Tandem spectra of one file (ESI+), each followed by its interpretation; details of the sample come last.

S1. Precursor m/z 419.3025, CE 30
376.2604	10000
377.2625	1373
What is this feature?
Tentative composition C23H39N4O3+. A better scan would help confirm this. Estimated probability 0.81. RT 348 s.
Fragment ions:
376.2604 = C21H34N3O3+

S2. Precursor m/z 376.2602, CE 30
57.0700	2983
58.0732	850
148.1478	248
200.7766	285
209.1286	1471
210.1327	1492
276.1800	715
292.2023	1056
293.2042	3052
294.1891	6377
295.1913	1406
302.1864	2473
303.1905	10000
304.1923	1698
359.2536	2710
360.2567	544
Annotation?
Tentative composition C21H34N3O3+. May be an in-source fragment. Much of the strong signal is not assigned to this ion. RT 348 s.

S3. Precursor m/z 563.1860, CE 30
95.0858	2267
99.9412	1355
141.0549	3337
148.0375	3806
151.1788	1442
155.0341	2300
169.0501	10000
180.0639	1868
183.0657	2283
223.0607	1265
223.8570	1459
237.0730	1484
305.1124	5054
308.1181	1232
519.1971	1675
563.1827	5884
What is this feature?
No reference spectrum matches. Formula: undetermined. Precursor loses CO2 to 519.1971. Small ions: 169.0501 C8H9O4+, 155.0341 C7H7O4+, 141.0549 C7H9O3+, 95.0858 C7H11+. RT 348 s.

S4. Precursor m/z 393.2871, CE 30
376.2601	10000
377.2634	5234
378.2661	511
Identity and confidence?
Tentative composition C21H37N4O3+. Estimated probability 0.60. RT 349 s.
Fragment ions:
376.2601 = C21H34N3O3+
Structure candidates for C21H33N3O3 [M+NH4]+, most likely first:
46% CC(C)(C)C(=O)Nc1cc(NC(=O)C(C)(C)C)cc(NC(=O)C(C)(C)C)c1
54% something else

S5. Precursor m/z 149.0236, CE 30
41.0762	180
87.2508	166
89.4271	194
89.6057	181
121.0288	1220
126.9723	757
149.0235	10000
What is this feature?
Ion formula C8H5O3+; adduct and structure open. A better scan would help confirm this. RT 350 s.

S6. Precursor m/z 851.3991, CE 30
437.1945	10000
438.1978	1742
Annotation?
Tentative composition C48H60NaO12+. Estimated probability 0.73. RT 351 s.
Fragment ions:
437.1945 = C24H30NaO6+

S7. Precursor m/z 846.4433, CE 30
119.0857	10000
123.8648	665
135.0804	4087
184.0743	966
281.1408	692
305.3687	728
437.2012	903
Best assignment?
Tentative composition C48H64NO12+. Another ion of the same compound would help confirm this. Estimated probability 0.71. RT 351 s.
Fragment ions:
135.0804 = C9H11O+
119.0857 = C9H11+

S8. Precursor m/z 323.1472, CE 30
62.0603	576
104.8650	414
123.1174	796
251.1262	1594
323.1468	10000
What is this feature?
Tentative composition C15H24NaO6+. Estimated probability 0.58. RT 352 s.
Fragment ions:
323.1468 = C15H24NaO6+ precursor
251.1262 = C12H20NaO4+
123.1174 = C9H15+
Structure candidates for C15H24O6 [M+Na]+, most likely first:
12% 2-[2-(2-prop-2-enoyloxypropoxy)propoxy]propyl prop-2-enoate, C=CC(=O)OCC(C)OCC(C)OCC(C)OC(=O)C=C
88% something else

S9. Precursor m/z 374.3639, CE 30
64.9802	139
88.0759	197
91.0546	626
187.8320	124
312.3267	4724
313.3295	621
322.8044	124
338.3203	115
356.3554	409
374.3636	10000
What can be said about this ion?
Tentatively 2-[hexadecyl-[2-(2-hydroxyethoxy)ethyl]amino]ethanol, CCCCCCCCCCCCCCCCN(CCO)CCOCCO or a related isomer (C22H47NO3, [M+H]+). Likely class: Organonitrogen compounds. Estimated probability 0.67. RT 353 s.
Fragment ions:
374.3636 = C22H48NO3+ precursor
312.3267 = C20H42NO+
91.0546 = C7H7+
88.0759 = C4H10NO+
Structure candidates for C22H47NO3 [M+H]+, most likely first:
67% 2-[hexadecyl-[2-(2-hydroxyethoxy)ethyl]amino]ethanol, CCCCCCCCCCCCCCCCN(CCO)CCOCCO
3% 1-[bis(2-hydroxyethyl)amino]octadecan-2-ol, CCCCCCCCCCCCCCCCC(O)CN(CCO)CCO
30% something else

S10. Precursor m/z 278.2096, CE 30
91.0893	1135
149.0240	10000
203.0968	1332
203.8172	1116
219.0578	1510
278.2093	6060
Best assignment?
Ion formula C15H29NNaO2+; adduct and structure open. Another ion of the same compound would help confirm this. RT 353 s.

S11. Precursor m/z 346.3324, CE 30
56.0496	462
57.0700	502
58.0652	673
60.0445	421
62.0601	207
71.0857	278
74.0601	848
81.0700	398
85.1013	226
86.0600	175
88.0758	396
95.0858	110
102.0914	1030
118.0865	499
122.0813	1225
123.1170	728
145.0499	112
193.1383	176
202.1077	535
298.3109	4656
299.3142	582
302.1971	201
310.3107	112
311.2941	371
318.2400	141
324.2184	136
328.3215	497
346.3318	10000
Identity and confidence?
Tentatively N,N-bis(2-hydroxyethyl)hexadecan-1-amine oxide, CCCCCCCCCCCCCCCC[N+]([O-])(CCO)CCO or a related isomer (C20H43NO3, [M+H]+). Likely class: Organonitrogen compounds. Estimated probability 0.58. RT 354 s.
Fragment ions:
346.3318 = C20H44NO3+ precursor
328.3215 = C20H42NO2+
311.2941 = C20H39O2+
298.3109 = C19H40NO+
123.1170 = C9H15+
122.0813 = C4H12NO3+
118.0865 = C5H12NO2+
102.0914 = C5H12NO+
88.0758 = C4H10NO+
85.1013 = C6H13+
81.0700 = C6H9+
74.0601 = C3H8NO+
71.0857 = C5H11+
62.0601 = C2H8NO+
60.0445 = C2H6NO+
58.0652 = C3H8N+
57.0700 = C4H9+
56.0496 = C3H6N+
Structure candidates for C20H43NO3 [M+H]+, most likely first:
58% N,N-bis(2-hydroxyethyl)hexadecan-1-amine oxide, CCCCCCCCCCCCCCCC[N+]([O-])(CCO)CCO
42% something else

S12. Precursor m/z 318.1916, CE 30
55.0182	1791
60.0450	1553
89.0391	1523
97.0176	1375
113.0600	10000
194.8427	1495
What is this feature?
Ion C15H28NO6+, likely [M+NH4]+ of C15H24O6; structure open. Estimated probability 0.88. RT 354 s.
Fragment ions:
113.0600 = C6H9O2+
89.0391 = C7H5+
55.0182 = C3H3O+
Structure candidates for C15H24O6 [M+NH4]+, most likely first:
23% 2-[2-(2-prop-2-enoyloxypropoxy)propoxy]propyl prop-2-enoate, C=CC(=O)OCC(C)OCC(C)OCC(C)OC(=O)C=C
17% C=CC(=O)OCC(C)OCC(C)OC(C)COC(=O)C=C
10% C=CC(=O)OC(C)COCC(C)OCC(C)OC(=O)C=C
4% 3-[3-(3-prop-2-enoyloxypropoxy)propoxy]propyl prop-2-enoate, C=CC(=O)OCCCOCCCOCCCOC(=O)C=C
46% something else

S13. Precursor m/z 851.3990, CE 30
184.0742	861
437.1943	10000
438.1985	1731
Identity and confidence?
Tentative composition C48H60NaO12+. Estimated probability 0.73. RT 355 s.
Fragment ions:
437.1943 = C24H30NaO6+

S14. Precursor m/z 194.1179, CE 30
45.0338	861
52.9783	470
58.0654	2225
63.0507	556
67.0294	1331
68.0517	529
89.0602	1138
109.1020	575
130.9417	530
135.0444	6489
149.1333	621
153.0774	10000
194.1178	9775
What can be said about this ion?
Ion C11H16NO2+, likely [M]+ of C11H16NO2; structure open. RT 356 s.

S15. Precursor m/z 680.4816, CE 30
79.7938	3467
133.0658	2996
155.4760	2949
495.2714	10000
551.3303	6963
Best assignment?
Tentative composition C42H67NO4P+. Much of the strong signal is not assigned to this ion. RT 356 s.

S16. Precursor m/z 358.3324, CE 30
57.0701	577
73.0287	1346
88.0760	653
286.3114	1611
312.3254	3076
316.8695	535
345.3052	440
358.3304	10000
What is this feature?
Ion formula C21H44NO3+; adduct and structure open. Estimated probability 0.95. RT 359 s.
Fragment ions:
358.3304 = C21H44NO3+ precursor
286.3114 = C18H40NO+
88.0760 = C4H10NO+
73.0287 = C3H5O2+
57.0701 = C4H9+

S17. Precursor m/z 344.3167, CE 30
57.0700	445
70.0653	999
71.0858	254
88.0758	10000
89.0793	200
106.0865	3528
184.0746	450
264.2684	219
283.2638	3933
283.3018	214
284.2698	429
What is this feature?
Tentatively N,N-bis(2-hydroxyethyl)hexadecanamide, CCCCCCCCCCCCCCCC(=O)N(CCO)CCO or a related isomer (C20H41NO3, [M+H]+). Estimated probability 0.66. RT 359 s.
Fragment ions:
283.2638 = C18H35O2+
106.0865 = C4H12NO2+
88.0758 = C4H10NO+
70.0653 = C4H8N+
57.0700 = C4H9+
Structure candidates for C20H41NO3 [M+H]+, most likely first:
66% N,N-bis(2-hydroxyethyl)hexadecanamide, CCCCCCCCCCCCCCCC(=O)N(CCO)CCO
4% 2-(2-hydroxyethylamino)ethyl hexadecanoate, CCCCCCCCCCCCCCCC(=O)OCCNCCO (in silico)
30% something else

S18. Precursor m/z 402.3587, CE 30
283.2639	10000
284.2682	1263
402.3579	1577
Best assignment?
Tentative composition C23H48NO4+. Estimated probability 0.89. RT 361 s.
Fragment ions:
402.3579 = C23H48NO4+ precursor
283.2639 = C18H35O2+
Structure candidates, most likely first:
5% 2-hexadecanoyloxyethyl-bis(2-hydroxyethyl)-methylazanium, CCCCCCCCCCCCCCCC(=O)OCC[N+](C)(CCO)CCO as [M]+
3% 12-(oxan-2-yloxy)octadecanoic acid, CCCCCCC(CCCCCCCCCCC(=O)O)OC1CCCCO1 as [M+NH4]+
3% CCCCCCCCCCCCCCCC(=O)OCCN(C)CCOCCO as [M+H]+ (in silico)
89% something else

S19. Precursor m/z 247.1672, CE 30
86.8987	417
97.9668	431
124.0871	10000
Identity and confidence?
Tentative composition C12H19N6+. Estimated probability 0.51. RT 362 s.
Fragment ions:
124.0871 = C6H10N3+

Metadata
MS platform: Thermo Orbitrap Exploris 120
Treatment: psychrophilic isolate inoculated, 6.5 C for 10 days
Strain: isolate A40
Group: psychrophile
Method: positive ion mode
Material: sterilized milk culture
Sample: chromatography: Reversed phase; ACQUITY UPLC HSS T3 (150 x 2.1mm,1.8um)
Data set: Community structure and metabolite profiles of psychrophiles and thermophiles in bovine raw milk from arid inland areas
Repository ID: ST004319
